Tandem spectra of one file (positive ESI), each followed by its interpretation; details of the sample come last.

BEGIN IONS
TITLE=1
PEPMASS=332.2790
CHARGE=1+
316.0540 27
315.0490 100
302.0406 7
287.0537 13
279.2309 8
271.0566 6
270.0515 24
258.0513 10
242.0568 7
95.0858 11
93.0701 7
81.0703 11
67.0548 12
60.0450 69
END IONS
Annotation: Ion formula probably C18H38NO4+. This ion alone may not settle the call. It comes off at 2.6 min.

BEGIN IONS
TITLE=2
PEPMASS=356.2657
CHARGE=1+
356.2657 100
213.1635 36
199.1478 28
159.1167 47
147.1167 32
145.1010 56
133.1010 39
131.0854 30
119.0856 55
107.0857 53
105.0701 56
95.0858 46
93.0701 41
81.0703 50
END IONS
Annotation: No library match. Formula: undetermined. Low-mass fragments fit 159.1167 C12H15+, 147.1167 C11H15+, 145.1010 C11H13+, 133.1010 C10H13+, 131.0854 C10H11+, 119.0856 C9H11+, 107.0857 C8H11+, 105.0701 C8H9+, 95.0858 C7H11+, 93.0701 C7H9+, 81.0703 C6H9+. It comes off at 2.7 min.

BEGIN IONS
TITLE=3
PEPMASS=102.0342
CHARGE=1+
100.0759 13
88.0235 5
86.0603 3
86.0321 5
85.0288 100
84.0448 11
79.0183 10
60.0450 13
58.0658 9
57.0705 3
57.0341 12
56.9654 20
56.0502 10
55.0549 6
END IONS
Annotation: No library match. Formula: undetermined. It comes off at 2.6 min.

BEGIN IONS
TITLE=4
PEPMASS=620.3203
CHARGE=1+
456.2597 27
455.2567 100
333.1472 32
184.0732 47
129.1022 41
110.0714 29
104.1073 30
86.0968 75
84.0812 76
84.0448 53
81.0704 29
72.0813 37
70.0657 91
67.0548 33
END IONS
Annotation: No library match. Formula: undetermined. Low-mass fragments fit 110.0714 C5H8N3+, 104.1073 C5H14NO+, 86.0968 C5H12N+, 84.0812 C5H10N+, 84.0448 C4H6NO+, 81.0704 C6H9+, 72.0813 C4H10N+, 70.0657 C4H8N+, 67.0548 C5H7+. Often a marker: 110.0714 (histidine immonium), 104.1073 (choline), 84.0812 (lysine or pipecolate immonium); isomers are possible. It comes off at 2.5 min.

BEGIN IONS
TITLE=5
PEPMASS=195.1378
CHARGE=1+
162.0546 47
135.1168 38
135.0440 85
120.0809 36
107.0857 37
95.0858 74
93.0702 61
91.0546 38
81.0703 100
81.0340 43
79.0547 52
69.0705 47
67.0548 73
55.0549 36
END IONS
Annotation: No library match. Formula: undetermined. Mass differences fit C2H4O2 to 135.1168. Low-mass fragments fit 135.1168 C10H15+, 120.0809 C8H10N+, 107.0857 C8H11+, 95.0858 C7H11+, 93.0702 C7H9+, 91.0546 C7H7+, 81.0703 C6H9+, 81.0340 C5H5O+, 79.0547 C6H7+, 69.0705 C5H9+, 67.0548 C5H7+, 55.0549 C4H7+. Often a marker: 120.0809 (phenylalanine immonium), 91.0546 (benzyl or tropylium); isomers are possible. It comes off at 2.6 min.

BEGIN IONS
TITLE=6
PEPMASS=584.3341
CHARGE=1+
584.3342 3 C30H51NO8P+ (precursor)
567.3262 4
566.3230 12 C30H49NO7P+ loss of H2O
185.0766 5
184.0732 100 C5H15NO4P+
155.0100 3
124.9998 29 C2H6O4P+
105.1105 4
104.1072 73 C5H14NO+
98.9844 7 H4O4P+
86.0968 53 C5H12N+
71.0735 6
70.0657 5 C4H8N+
60.0814 15 C3H10N+
END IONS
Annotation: A weak lead: LPC 22:6;O, C30H50NO8P, [M+H]+. (p = 0.59). It comes off at 2.7 min.

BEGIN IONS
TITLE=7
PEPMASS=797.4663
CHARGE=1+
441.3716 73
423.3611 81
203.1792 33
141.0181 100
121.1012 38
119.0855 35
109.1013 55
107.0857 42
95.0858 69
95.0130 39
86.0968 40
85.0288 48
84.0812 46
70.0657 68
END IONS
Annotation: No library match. Formula: undetermined. Low-mass fragments fit 121.1012 C9H13+, 119.0855 C9H11+, 109.1013 C8H13+, 107.0857 C8H11+, 95.0858 C7H11+, 95.0130 C5H3O2+, 86.0968 C5H12N+, 85.0288 C4H5O2+, 84.0812 C5H10N+, 70.0657 C4H8N+. Often a marker: 86.0968 (leucine or isoleucine immonium), 84.0812 (lysine or pipecolate immonium), 70.0657 (proline immonium); isomers are possible. It comes off at 2.7 min.

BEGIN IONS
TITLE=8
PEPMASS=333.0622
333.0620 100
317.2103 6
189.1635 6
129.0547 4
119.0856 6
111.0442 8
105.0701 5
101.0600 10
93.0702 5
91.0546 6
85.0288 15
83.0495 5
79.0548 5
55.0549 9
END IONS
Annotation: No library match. Formula: undetermined. Low-mass fragments fit 119.0856 C9H11+, 111.0442 C6H7O2+, 105.0701 C8H9+, 101.0600 C5H9O2+, 93.0702 C7H9+, 91.0546 C7H7+, 85.0288 C4H5O2+, 83.0495 C5H7O+, 79.0548 C6H7+, 55.0549 C4H7+. Often a marker: 91.0546 (benzyl or tropylium); isomers are possible. It comes off at 2.5 min.

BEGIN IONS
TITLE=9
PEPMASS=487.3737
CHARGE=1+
226.1796 100 C13H24NO2+
173.1326 41 C13H17+
145.1009 49 C11H13+
119.0857 49 C9H11+
107.0857 53 C8H11+
105.0701 52 C8H9+
95.0859 68 C7H11+
93.0702 50 C7H9+
86.0968 53 C5H12N+
84.0813 50 C5H10N+
81.0703 68 C6H9+
72.0813 51 C4H10N+
70.0657 65 C4H8N+
67.0547 55 C5H7+
END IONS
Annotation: Ion formula probably C26H51N2O6+. This ion alone may not settle the call. (p = 0.76). It comes off at 2.6 min.

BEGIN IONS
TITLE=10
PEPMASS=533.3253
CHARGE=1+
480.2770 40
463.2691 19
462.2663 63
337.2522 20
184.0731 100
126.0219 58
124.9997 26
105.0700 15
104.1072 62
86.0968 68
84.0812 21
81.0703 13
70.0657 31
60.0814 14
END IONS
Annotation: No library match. Formula: undetermined. Low-mass fragments fit 105.0700 C8H9+, 104.1072 C5H14NO+, 86.0968 C5H12N+, 84.0812 C5H10N+, 81.0703 C6H9+, 70.0657 C4H8N+, 60.0814 C3H10N+. Often a marker: 104.1072 (choline), 84.0812 (lysine or pipecolate immonium), 70.0657 (proline immonium); isomers are possible. It comes off at 2.6 min.

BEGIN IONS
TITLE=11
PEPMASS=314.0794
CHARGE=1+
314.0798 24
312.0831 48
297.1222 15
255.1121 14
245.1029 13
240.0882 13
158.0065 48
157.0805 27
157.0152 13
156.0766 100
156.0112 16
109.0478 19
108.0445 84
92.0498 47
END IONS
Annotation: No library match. Formula: undetermined. Low-mass fragments fit 156.0766 C6H10N3O2+, 108.0445 C6H6NO+, 92.0498 C6H6N+. It comes off at 2.5 min.

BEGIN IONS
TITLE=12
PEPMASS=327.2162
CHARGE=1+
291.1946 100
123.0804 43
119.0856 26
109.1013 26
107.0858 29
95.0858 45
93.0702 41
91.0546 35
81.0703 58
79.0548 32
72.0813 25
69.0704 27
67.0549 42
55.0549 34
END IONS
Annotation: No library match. Formula: undetermined. Low-mass fragments fit 119.0856 C9H11+, 109.1013 C8H13+, 107.0858 C8H11+, 95.0858 C7H11+, 93.0702 C7H9+, 91.0546 C7H7+, 81.0703 C6H9+, 79.0548 C6H7+, 72.0813 C4H10N+, 69.0704 C5H9+, 67.0549 C5H7+, 55.0549 C4H7+. Often a marker: 91.0546 (benzyl or tropylium); isomers are possible. It comes off at 2.5 min.

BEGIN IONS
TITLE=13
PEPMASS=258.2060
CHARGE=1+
241.1989 17
240.1953 100 C14H26NO2+ loss of H2O
194.1902 14 C13H24N+ loss of CH2O2 + H2O
149.0596 34
121.1011 12 C9H13+
121.0649 32 C8H9O+
104.1072 14 C5H14NO+
95.0858 24 C7H11+
93.0702 15 C7H9+
83.0860 12 C6H11+
81.0703 16 C6H9+
69.0705 19 C5H9+
67.0548 12 C5H7+
55.0549 14 C4H7+
END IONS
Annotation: C14H28NO3+; most likely C14H27NO3 as [M+H]+. No structure assigned. (p = 0.82). It comes off at 2.7 min.
Possible structures for C14H27NO3 [M+H]+ (probability): 19% 14-amino-14-oxotetradecanoic acid, NC(=O)CCCCCCCCCCCCC(=O)O (in silico); 81% other

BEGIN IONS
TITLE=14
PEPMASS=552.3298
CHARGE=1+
552.3292 9 C26H51NO9P+ (precursor)
535.3223 3
534.3187 8 C26H49NO8P+ loss of H2O
185.0768 4
184.0732 100 C5H15NO4P+
124.9998 26 C2H6O4P+
105.1106 3
104.1072 59 C5H14NO+
98.9844 3
87.1001 2
86.0968 43 C5H12N+
71.0735 4
70.0657 2
60.0814 12 C3H10N+
END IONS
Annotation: A weak lead: LPC 18:2;O2, C26H50NO9P, [M+H]+. (p = 0.90). It comes off at 2.6 min.

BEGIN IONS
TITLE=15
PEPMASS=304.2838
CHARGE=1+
304.2837 100 C17H38NO3+ (precursor)
257.2665 4
256.2628 22 C16H34NO+ loss of CH4O2
122.0811 18 C4H12NO3+
118.0863 7 C5H12NO2+
88.0760 27 C4H10NO+
86.0603 3 C4H8NO+
85.1016 4 C6H13+
74.0605 14 C3H8NO+
71.0860 9 C5H11+
60.0450 3 C2H6NO+
58.0658 10 C3H8N+
57.0705 16 C4H9+
56.0502 16 C3H6N+
END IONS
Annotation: [M+H]+ of C17H37NO3; a weak lead is N,N-bis(2-hydroxyethyl)tridecan-1-amine oxide, CCCCCCCCCCCCC[N+]([O-])(CCO)CCO or something close to it. Likely class: Organonitrogen compounds. (p = 0.55). It comes off at 2.7 min.
Possible structures for C17H37NO3 [M+H]+ (probability): 55% N,N-bis(2-hydroxyethyl)tridecan-1-amine oxide, CCCCCCCCCCCCC[N+]([O-])(CCO)CCO; 45% other

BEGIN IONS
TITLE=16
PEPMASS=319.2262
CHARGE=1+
319.2227 45
301.2156 62 C20H29O2+ loss of H2O
281.2665 27
131.0855 27 C10H11+
119.0857 33 C9H11+
105.0701 41 C8H9+
95.0858 37 C7H11+
93.0702 56 C7H9+
91.0546 52 C7H7+
81.0703 55 C6H9+
79.0547 44 C6H7+
69.0704 39 C5H9+
67.0548 53 C5H7+
60.0450 100
END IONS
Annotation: Ion formula C20H31O3+; adduct and structure open. (p = 1.00). It comes off at 2.7 min.
Possible structures (probability): 30% Prostaglandin A1, CCCCCC(O)C=CC1C=CC(=O)C1CCCCCCC(=O)O as [M+H-H2O]+; 4% CCCCCC=CC=C1C(=O)CCC1CC=CCCCC(=O)O as [M+H]+; 66% other

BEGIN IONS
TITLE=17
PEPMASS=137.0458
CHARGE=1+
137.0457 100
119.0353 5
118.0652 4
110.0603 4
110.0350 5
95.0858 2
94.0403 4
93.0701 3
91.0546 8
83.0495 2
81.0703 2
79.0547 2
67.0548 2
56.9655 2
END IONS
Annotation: C5H5N4O+; most likely C5H4N4O as [M+H]+. No structure assigned. It comes off at 2.6 min.

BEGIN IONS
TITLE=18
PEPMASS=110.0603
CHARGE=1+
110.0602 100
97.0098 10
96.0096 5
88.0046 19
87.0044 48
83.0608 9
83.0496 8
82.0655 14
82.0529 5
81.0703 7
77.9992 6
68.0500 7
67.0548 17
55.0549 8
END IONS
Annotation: Ion formula C6H8NO+; adduct and structure open. This scan alone may not settle the call. It comes off at 2.6 min.

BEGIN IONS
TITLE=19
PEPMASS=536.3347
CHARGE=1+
519.3268 6
518.3235 24 C26H49NO7P+ loss of H2O
500.3131 3
185.0767 6
184.0731 100 C5H15NO4P+
124.9998 26 C2H6O4P+
105.1105 4
104.1072 68 C5H14NO+
98.9844 3
87.1000 3
86.0968 45 C5H12N+
71.0735 5
67.0548 3
60.0814 13 C3H10N+
END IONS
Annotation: C26H51NO8P+; most likely C26H50NO8P as [M+H]+. No structure assigned. Likely class: Glycerophospholipids. (p = 0.98). It comes off at 2.7 min.

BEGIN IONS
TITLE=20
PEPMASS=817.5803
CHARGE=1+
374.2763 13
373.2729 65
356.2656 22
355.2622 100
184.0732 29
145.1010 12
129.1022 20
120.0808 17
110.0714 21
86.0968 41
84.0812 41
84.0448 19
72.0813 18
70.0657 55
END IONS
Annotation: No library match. Formula: undetermined. Low-mass fragments fit 145.1010 C11H13+, 120.0808 C8H10N+, 110.0714 C5H8N3+, 86.0968 C5H12N+, 84.0812 C5H10N+, 84.0448 C4H6NO+, 72.0813 C4H10N+, 70.0657 C4H8N+. Often a marker: 120.0808 (phenylalanine immonium), 110.0714 (histidine immonium), 84.0812 (lysine or pipecolate immonium); isomers are possible. It comes off at 2.7 min.

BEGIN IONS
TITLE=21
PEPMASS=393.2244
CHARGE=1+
393.2240 100 C20H34NaO6+ (precursor)
376.2173 4
375.2134 17 C20H32NaO5+ loss of H2O
357.2054 1
167.0336 1 C8H7O4+
150.0266 2
149.0232 12 C8H5O3+
110.0715 1
93.0700 1 C7H9+
81.0703 1 C6H9+
79.0548 1 C6H7+
71.0860 1 C5H11+
70.0657 1
57.0705 1 C4H9+
END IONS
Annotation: C20H34NaO6+; most likely C20H34O6 as [M+Na]+. No structure assigned. This scan alone may not settle the call. (p = 0.86). It comes off at 2.5 min.
Possible structures for C20H34O6 [M+Na]+ (probability): 30% 6-keto-PGF1a, CCCCCC(O)C=CC1C(O)CC(O)C1CC(=O)CCCCC(=O)O; 6% 19R-Hydroxy-PGE1, CC(O)CCCC(O)C=CC1C(O)CC(=O)C1CCCCCCC(=O)O; 5% CC1(O)CC23CC1CCC2C(C)(O)C1CC(O)C(C)(C)C1(O)C(O)C3O; 4% grayanotoxin III, CC1(O)CC23CC(O)C4(O)C(CC(O)C4(C)C)C(C)(O)C2CCC1C3O; 55% other

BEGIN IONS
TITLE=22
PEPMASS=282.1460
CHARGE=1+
119.0854 37 C9H11+
109.1013 51 C8H13+
107.0856 38 C8H11+
105.0700 51 C8H9+
95.0858 91 C7H11+
93.0702 58 C7H9+
91.0545 43 C7H7+
83.0859 47 C6H11+
81.0703 100 C6H9+
79.0547 60 C6H7+
69.0704 73 C5H9+
67.0548 99 C5H7+
57.0705 51 C4H9+
55.0549 55 C4H7+
END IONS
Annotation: Ion formula probably C13H25KNO3+. This ion alone may not settle the call. (p = 0.66). It comes off at 2.6 min.

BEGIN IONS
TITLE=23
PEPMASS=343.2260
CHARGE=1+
343.2261 16 C22H31O3+ (precursor)
325.2154 11 C22H29O2+ loss of H2O
241.2350 15
240.2317 100
131.0855 12 C10H11+
117.0700 10 C9H9+
109.1013 12 C8H13+
105.0701 13 C8H9+
95.0858 17 C7H11+
93.0702 14 C7H9+
91.0545 17 C7H7+
81.0703 15 C6H9+
79.0547 14 C6H7+
67.0548 25 C5H7+
END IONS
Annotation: Ion formula C22H31O3+; adduct and structure open. (p = 0.99). It comes off at 2.7 min.
Possible structures (probability): 6% Iloprost, CC#CCC(C)C(O)C=CC1C(O)CC2CC(=CCCCC(=O)O)CC21 as [M+H-H2O]+; 4% C#CC1(O)CCC2C3CCC4=CC(OC(C)=O)CCC4C3CCC21C as [M+H]+; 90% other

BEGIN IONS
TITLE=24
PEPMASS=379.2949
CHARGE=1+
379.2944 49 C22H39N2O3+ (precursor)
362.2875 26
361.2842 100 C22H37N2O2+ loss of H2O
344.2575 21 C22H34NO2+ loss of H2O + NH3
147.0802 14 C10H11O+
95.0871 10
93.0715 9
91.0558 10
83.0872 9
81.0715 25
72.0824 44
69.0715 11
67.0559 27
55.0558 10
END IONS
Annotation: Ion formula probably C22H39N2O3+. This scan alone may not settle the call. (p = 0.80). It comes off at 2.6 min.

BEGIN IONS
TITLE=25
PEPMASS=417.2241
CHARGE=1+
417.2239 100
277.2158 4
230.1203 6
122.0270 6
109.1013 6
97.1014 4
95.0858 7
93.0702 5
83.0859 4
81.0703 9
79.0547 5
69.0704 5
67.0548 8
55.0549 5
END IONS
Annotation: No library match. Tentative formulas, best first: C19H33N2O8+, score 0.14. Low-mass fragments fit 109.1013 C8H13+, 97.1014 C7H13+, 95.0858 C7H11+, 93.0702 C7H9+, 83.0859 C6H11+, 81.0703 C6H9+, 79.0547 C6H7+, 69.0704 C5H9+, 67.0548 C5H7+, 55.0549 C4H7+. It comes off at 2.6 min.

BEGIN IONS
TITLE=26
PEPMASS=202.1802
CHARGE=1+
156.1018 12
126.0550 17
95.0859 22 C7H11+
91.0545 14 C7H7+
86.0969 18 C5H12N+
85.0287 14 C4H5O2+
84.0448 16 C4H6NO+
83.0860 12 C6H11+
81.0703 29 C6H9+
72.0814 12 C4H10N+
69.0705 18 C5H9+
67.0548 17 C5H7+
60.0451 100 C2H6NO+
55.0549 15 C4H7+
END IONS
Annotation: Ion formula probably C11H24NO2+. (p = 0.71). It comes off at 2.5 min.

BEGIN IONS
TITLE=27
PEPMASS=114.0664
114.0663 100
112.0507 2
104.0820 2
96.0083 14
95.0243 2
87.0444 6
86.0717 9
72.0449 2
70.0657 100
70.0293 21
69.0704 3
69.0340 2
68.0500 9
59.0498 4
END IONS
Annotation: C4H8N3O+; most likely C4H7N3O as [M+H]+. No structure assigned. It comes off at 2.5 min.

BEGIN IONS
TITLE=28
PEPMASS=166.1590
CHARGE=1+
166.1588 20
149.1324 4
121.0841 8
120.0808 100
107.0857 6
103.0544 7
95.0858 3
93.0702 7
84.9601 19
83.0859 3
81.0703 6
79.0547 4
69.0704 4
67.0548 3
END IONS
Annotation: Ion formula probably C11H20N+. May be an in-source fragment. Much of the strong signal is not assigned to this ion. It comes off at 2.6 min.

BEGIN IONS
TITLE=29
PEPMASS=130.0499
130.0499 15 C5H8NO3+ (precursor)
128.0706 4
128.0424 2
90.0553 6
86.0968 67
86.0606 1
85.0481 4
84.0812 8
84.0448 100 C4H6NO+ loss of CH2O2
83.0608 2
83.0497 1
82.0656 5
69.0704 4
56.0502 3
END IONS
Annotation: Likely Pyroglutamic acid, O=C1CCC(C(=O)O)N1 or a close isomer (C5H7NO3, [M+H]+). Likely class: Carboxylic acids and derivatives. (p = 0.77). It comes off at 2.5 min.
Possible structures for C5H7NO3 [M+H]+ (probability): 38% Pyroglutamic acid, O=C1CCC(C(=O)O)N1; 3% 4-hydroxy-2,3-dihydro-1H-pyrrole-2-carboxylic acid, O=C(O)C1CC(O)=CN1; 59% other

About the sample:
Species: Mus musculus
Acquired on: Q Exactive Plus
Run details: method: C8 column, positive mode, Q Exactive Plus; time: 17 days after infection; strain: C3H/HeJ; material: oesophagus; treatment: infected, carnitine; health: acute Chagas disease
Dataset: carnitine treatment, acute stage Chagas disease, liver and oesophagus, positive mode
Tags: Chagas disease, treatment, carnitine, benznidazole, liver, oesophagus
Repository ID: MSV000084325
